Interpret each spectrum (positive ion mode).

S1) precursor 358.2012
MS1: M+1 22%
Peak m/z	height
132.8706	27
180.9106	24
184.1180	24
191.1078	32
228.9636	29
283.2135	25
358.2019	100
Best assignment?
Ion formula probably C21H28NO4+. A better scan would help confirm this. RT 21.3 min. Energy setting: 23.

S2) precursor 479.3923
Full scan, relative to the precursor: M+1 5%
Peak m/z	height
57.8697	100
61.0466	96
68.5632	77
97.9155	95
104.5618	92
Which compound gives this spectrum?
Ion formula probably C29H52NO4+. What was isolated is the M+1 isotope of that ion. RT 21.3 min. Energy setting: 23.

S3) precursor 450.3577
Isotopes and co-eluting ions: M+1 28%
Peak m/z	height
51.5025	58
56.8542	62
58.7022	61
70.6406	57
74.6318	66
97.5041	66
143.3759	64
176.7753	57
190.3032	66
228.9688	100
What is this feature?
Ion formula probably C27H48NO4+. A better scan would help confirm this. Some main peaks are unassigned, so the spectrum may be mixed. RT 21.3 min. Energy setting: 23.

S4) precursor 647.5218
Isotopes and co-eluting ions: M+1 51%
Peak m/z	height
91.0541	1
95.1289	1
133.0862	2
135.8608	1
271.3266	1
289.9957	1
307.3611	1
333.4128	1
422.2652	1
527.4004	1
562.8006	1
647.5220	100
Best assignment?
The ion is C38H72NaO6+. Another ion of the same compound would help confirm this. RT 21.3 min. Energy setting: 23.

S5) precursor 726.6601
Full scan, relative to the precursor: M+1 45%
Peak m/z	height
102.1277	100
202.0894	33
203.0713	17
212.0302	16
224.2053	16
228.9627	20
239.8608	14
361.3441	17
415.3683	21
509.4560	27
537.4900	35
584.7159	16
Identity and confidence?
Ion formula probably C44H88NO6+. RT 21.3 min. Energy setting: 23.

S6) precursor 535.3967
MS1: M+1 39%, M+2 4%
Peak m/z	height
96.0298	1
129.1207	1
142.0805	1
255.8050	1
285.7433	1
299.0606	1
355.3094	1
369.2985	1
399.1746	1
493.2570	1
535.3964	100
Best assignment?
Ion formula probably C30H56NaO6+. Another ion of the same compound would help confirm this. RT 21.4 min. Energy setting: 23.

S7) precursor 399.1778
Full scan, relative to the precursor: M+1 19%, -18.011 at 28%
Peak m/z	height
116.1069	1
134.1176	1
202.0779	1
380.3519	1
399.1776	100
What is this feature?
Ion formula probably C21H28NaO6+. Another ion of the same compound would help confirm this. RT 21.4 min. Energy setting: 23.

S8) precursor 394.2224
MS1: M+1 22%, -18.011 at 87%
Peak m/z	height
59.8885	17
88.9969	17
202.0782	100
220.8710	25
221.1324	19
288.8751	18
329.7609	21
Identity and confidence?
Ion formula probably C21H32NO6+. A better scan would help confirm this. RT 21.4 min. Energy setting: 23.

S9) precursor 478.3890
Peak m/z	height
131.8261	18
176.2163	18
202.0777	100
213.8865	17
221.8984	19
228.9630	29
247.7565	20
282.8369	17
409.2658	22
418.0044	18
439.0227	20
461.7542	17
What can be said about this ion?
Ion formula probably C29H52NO4+. A better scan would help confirm this. Some main peaks are unassigned, so the spectrum may be mixed. The spectrum may be mixed. RT 21.4 min. Energy setting: 23.

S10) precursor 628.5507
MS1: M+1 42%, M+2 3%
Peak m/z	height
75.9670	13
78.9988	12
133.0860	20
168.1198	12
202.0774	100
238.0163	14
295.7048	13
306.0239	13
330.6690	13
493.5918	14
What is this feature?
Ion formula probably C37H74NO6+. A better scan would help confirm this. RT 21.4 min. Energy setting: 23.

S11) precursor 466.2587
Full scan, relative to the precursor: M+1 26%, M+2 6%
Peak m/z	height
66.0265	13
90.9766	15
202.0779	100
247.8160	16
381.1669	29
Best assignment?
Candidate ion formulas, none certain: C28H36NO5+ 0.16. RT 21.4 min. Energy setting: 23.

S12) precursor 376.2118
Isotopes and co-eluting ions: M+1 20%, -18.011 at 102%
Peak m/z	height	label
117.9743	16
202.0776	100	C16H10+•
228.9657	19
360.3112	13
371.1394	13
376.2121	34	precursor
What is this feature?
Ion formula probably C21H30NO5+. A better scan would help confirm this. (p = 0.80). RT 21.4 min. Energy setting: 23.

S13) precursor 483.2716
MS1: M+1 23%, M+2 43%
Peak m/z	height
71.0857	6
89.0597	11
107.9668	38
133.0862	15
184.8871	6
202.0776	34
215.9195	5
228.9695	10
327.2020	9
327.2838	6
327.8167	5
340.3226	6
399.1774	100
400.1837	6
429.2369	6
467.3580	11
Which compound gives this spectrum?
Unassigned. RT 21.4 min. Energy setting: 23.

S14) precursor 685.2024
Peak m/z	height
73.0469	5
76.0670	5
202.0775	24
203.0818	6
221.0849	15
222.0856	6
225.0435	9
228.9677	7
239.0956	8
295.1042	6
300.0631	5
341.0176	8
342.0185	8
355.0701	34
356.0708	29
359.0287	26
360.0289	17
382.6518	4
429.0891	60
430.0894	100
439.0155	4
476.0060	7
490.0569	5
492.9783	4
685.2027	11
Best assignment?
Reads as siloxane background ion. (p = 0.95) The spectrum may be mixed. RT 21.4 min. Energy setting: 23.

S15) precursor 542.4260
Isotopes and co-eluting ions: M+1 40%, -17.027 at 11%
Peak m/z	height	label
74.0351	15
89.0599	70	C4H9O2+
133.0860	76	C6H13O3+
156.1303	17
174.1202	17
177.1128	32	C8H17O4+
180.1432	16
202.0781	100
243.2324	23	C15H31O2+
265.1642	22	C12H25O6+
525.4005	54	C27H57O9+ (loss of NH3)
542.4303	18	precursor
What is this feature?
The ion is C27H60NO9+. Likely class: Organooxygen compounds. (p = 0.99). RT 21.4 min. Energy setting: 23.

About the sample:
Organism: Homo sapiens
Mass spectrometer: Thermo Orbitrap Exploris 240
Preparation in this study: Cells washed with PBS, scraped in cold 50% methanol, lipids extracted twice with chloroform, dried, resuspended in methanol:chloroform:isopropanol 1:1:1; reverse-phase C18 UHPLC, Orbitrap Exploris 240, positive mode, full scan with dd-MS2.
Strain: HFF-hTERT fibroblasts
Treatment: HCMV infection (TB40/E-GFP)
Time: 72 hours post infection
Material: cultured fibroblast cells
Sample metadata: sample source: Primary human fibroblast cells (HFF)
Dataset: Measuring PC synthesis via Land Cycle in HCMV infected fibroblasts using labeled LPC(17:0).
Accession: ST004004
